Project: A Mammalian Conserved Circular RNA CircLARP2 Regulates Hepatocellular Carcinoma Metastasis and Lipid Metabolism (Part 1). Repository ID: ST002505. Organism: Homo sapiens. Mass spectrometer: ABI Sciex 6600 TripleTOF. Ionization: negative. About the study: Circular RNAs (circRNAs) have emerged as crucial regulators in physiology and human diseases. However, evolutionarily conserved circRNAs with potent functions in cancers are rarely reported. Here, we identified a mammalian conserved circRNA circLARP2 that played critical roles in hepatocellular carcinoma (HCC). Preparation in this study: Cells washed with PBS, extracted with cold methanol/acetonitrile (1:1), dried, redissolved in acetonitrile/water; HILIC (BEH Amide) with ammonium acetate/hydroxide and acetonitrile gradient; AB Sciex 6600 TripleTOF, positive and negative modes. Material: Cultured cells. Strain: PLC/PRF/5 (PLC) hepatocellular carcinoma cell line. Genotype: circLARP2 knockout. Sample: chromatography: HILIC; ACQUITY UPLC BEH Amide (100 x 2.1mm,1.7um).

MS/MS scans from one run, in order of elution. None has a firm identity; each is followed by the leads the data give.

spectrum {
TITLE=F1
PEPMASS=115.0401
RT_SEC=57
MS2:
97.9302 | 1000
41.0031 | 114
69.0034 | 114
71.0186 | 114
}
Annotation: Tentative composition C5H7O3-. Some main peaks are unassigned, so the spectrum may be mixed.

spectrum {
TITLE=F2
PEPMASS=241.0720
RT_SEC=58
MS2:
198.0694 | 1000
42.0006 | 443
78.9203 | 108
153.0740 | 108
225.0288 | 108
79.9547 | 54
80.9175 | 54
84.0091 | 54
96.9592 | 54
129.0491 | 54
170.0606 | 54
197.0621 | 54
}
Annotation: The ion is C12H9N4O2-. This scan alone may not settle the call. Some main peaks are unassigned, so the spectrum may be mixed.

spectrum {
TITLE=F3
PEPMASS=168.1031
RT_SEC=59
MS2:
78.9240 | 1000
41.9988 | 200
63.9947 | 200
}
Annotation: Tentative composition C9H14NO2-. Some main peaks are unassigned, so the spectrum may be mixed.

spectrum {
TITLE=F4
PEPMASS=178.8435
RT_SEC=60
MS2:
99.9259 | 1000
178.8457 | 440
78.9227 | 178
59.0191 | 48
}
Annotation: Likely inorganic or metal-containing ion. Estimated probability 0.80.

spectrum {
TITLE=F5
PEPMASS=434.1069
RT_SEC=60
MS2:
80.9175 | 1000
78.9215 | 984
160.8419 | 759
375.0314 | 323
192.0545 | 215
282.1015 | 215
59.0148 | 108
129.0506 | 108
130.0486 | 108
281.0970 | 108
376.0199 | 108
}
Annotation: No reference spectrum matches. No formula scored well. Mass differences fit C3H9N to 375.0314. Small ions: 59.0148 C2H3O2-. The spectrum may be mixed.

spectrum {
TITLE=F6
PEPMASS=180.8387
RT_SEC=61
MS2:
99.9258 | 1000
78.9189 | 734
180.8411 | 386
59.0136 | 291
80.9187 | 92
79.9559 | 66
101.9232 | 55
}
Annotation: Likely inorganic or metal-containing ion. Estimated probability 0.80.

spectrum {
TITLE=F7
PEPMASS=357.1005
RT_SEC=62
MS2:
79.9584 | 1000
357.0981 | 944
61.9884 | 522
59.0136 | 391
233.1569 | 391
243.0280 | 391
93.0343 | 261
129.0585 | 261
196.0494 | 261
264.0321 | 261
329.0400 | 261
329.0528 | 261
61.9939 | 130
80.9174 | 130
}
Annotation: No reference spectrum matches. No formula scored well. Small ions: 59.0136 C2H3O2-. The spectrum may be mixed.

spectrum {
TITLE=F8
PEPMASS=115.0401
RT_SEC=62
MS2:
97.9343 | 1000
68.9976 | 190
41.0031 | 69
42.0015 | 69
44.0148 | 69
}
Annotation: Likely formula C5H8O3 ([M-H]-, ion C5H7O3-). Some main peaks are unassigned, so the spectrum may be mixed.

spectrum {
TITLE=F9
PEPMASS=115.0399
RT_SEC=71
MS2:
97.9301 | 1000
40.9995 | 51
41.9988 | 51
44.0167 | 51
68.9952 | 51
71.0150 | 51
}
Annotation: Likely formula C5H8O3 ([M-H]-, ion C5H7O3-). Some main peaks are unassigned, so the spectrum may be mixed.

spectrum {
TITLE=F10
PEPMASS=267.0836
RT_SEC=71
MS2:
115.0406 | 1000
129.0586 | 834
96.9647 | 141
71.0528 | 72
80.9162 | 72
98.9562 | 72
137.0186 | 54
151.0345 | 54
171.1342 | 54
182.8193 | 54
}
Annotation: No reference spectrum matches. Tentative formulas, best first: C9H19N2O3S2-, score 0.12.

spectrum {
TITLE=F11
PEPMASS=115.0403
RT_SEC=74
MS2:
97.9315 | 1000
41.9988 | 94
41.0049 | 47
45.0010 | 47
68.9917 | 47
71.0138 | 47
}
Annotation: Likely formula C5H8O3 ([M-H]-, ion C5H7O3-). Some main peaks are unassigned, so the spectrum may be mixed.

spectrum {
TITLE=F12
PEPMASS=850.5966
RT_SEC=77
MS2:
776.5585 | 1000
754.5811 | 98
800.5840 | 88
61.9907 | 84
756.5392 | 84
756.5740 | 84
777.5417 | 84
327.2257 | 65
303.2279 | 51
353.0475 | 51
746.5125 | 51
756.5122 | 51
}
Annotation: A weak lead: PE O-42:6, C47H84NO7P, [M+HCOO]-. Estimated probability 0.58.
Assigned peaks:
  756.5122: C41H75NO9P-
  777.5417: C45H78O8P-
  800.5840: C44H83NO9P-

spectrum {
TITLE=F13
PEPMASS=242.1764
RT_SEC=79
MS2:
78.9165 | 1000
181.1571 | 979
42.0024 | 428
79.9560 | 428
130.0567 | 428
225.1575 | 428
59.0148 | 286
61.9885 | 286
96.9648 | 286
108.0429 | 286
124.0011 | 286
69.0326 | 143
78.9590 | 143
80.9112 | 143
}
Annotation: The ion is C13H24NO3-. This scan alone may not settle the call. Some main peaks are unassigned, so the spectrum may be mixed. The spectrum may be mixed.

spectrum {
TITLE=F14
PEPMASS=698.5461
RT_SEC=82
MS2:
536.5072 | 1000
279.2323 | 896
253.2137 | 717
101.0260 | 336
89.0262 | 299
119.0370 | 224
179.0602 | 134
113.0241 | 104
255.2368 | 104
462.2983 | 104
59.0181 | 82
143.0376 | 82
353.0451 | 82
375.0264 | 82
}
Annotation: Tentative composition C40H77NO6P-. Another ion of the same compound would help confirm this. Estimated probability 0.56.
Assigned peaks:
  113.0241: C5H5O3-
  279.2323: C18H31O2-
  462.2983: C23H45NO6P-

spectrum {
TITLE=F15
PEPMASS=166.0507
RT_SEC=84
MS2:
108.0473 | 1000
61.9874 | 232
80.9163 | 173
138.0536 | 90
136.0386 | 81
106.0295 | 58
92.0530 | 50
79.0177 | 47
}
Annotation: The ion is C8H8NO3-. This scan alone may not settle the call. Some main peaks are unassigned, so the spectrum may be mixed.

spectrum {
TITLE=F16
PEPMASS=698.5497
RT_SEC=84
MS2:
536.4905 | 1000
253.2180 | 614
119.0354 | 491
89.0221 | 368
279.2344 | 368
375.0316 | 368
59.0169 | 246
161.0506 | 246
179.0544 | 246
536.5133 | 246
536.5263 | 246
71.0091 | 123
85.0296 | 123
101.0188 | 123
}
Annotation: A weak lead: HexCer 34:1;O2, C40H77NO8, [M-H]-. This scan alone may not settle the call. Estimated probability 0.66.
Assigned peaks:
  85.0296: C4H5O2-
  119.0354: C4H7O4-
  179.0544: C6H11O6-
  253.2180: C16H29O2-
  279.2344: C18H31O2-

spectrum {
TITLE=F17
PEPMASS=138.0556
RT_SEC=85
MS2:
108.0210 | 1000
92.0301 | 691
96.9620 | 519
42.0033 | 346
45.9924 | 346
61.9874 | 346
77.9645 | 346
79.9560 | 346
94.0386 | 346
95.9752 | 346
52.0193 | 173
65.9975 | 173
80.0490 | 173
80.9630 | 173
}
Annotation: The ion is C7H8NO2-. May be an in-source fragment. Some main peaks are unassigned, so the spectrum may be mixed.

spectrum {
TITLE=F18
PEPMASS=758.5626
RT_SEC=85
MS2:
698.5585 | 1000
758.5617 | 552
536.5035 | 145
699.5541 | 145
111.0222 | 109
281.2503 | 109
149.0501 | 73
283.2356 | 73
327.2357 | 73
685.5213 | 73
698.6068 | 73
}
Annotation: Tentative composition C42H81NO8P-. This scan alone may not settle the call.

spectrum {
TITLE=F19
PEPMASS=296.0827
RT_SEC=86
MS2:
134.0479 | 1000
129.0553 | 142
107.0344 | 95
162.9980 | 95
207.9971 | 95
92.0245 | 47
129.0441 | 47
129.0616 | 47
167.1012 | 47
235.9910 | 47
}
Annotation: Tentatively 5'-methylthioadenosine, CSCC1OC(n2cnc3c(N)ncnc32)C(O)C1O (C11H15N5O3S, [M-H]-). Estimated probability 0.51.
Possible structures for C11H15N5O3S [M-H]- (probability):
  5'-methylthioadenosine, CSCC1OC(n2cnc3c(N)ncnc32)C(O)C1O 0.51
  not listed 0.49
Assigned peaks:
  92.0245: C4H2N3-
  107.0344: C4H3N4-
  129.0441: C8H5N2-
  129.0553: C6H9O3-

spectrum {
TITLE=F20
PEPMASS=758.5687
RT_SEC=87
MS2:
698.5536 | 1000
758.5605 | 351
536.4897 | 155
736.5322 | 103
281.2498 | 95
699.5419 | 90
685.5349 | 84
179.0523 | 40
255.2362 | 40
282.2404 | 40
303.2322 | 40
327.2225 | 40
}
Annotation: The ion is C42H81NO8P-. This scan alone may not settle the call.

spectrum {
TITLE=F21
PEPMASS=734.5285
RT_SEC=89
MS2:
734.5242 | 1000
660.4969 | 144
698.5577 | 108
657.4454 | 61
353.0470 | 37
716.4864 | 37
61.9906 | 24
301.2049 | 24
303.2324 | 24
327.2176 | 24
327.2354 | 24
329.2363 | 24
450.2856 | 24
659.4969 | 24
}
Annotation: Tentative composition C40H77ClNO8-. Another ion of the same compound would help confirm this. Estimated probability 0.60.
Assigned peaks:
  303.2324: C20H31O2-
  327.2176: C18H31O5-
  657.4454: C37H66ClO7-
  659.4969: C38H72ClO6-
  660.4969: C37H71ClNO6-
  698.5577: C40H76NO8-
  734.5242: precursor

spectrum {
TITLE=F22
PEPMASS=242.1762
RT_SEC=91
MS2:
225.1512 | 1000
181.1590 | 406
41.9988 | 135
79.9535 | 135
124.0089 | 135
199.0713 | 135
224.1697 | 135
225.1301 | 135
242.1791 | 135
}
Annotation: Likely formula C13H25NO3 ([M-H]-, ion C13H24NO3-).

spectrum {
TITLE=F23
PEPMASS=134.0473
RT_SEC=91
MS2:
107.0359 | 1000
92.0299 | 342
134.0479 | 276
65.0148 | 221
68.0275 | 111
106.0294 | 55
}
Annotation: [M-H]- of C5H5N5; probably Adenine, Nc1nc[nH]c2ncnc1-2 or a near isomer. Estimated probability 0.70.
Possible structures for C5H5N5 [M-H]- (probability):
  Adenine, Nc1nc[nH]c2ncnc1-2 0.49
  not listed 0.51
Assigned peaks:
  65.0148: C3HN2-
  107.0359: C4H3N4-
  134.0479: precursor

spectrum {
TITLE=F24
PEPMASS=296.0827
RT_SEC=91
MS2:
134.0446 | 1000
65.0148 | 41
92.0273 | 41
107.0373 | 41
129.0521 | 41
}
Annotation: Tentatively 5'-methylthioadenosine, CSCC1OC(n2cnc3c(N)ncnc32)C(O)C1O (C11H15N5O3S, [M-H]-). Estimated probability 0.52.
Possible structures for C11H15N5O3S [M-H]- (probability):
  5'-methylthioadenosine, CSCC1OC(n2cnc3c(N)ncnc32)C(O)C1O 0.52
  not listed 0.48
Assigned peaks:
  65.0148: C3HN2-

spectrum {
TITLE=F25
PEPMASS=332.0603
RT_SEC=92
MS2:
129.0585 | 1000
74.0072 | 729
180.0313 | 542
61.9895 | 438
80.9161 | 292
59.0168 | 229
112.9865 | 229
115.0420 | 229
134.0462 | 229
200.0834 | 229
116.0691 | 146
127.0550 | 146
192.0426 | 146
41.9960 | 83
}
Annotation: Tentative composition C11H15ClN5O3S-. Another ion of the same compound would help confirm this. Estimated probability 0.61.
Assigned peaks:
  74.0072: C2H4NS-
  134.0462: C5H4N5-

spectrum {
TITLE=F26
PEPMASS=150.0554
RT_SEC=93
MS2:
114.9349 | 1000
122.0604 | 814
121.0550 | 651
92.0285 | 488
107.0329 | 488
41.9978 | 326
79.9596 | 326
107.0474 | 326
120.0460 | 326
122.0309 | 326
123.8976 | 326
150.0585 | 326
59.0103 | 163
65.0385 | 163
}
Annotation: Tentative composition C8H8NO2-. This scan alone may not settle the call. Some main peaks are unassigned, so the spectrum may be mixed.

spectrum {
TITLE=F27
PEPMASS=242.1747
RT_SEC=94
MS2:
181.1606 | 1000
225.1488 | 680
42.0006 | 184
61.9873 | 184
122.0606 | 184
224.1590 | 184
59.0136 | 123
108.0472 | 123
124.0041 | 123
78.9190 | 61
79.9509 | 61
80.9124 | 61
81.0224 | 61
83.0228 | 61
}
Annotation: The ion is C13H24NO3-. Likely class: Fatty Acyls. This scan alone may not settle the call. Estimated probability 0.98.
Assigned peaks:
  59.0136: C2H3O2-
  122.0606: C7H8NO-
  181.1606: C12H21O-
  225.1488: C13H21O3-

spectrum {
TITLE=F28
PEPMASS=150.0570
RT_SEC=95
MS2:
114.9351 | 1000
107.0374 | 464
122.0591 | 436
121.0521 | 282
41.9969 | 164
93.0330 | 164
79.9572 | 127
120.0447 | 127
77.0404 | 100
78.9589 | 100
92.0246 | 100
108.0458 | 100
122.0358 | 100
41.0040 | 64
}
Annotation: Likely formula C8H9NO2 ([M-H]-, ion C8H8NO2-).

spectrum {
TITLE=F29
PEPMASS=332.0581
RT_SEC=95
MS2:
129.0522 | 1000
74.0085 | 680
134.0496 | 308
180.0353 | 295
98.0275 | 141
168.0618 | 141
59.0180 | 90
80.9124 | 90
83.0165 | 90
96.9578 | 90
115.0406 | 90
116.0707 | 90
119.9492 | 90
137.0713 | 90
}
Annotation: The ion is C11H15ClN5O3S-. Another ion of the same compound would help confirm this. Some main peaks are unassigned, so the spectrum may be mixed.
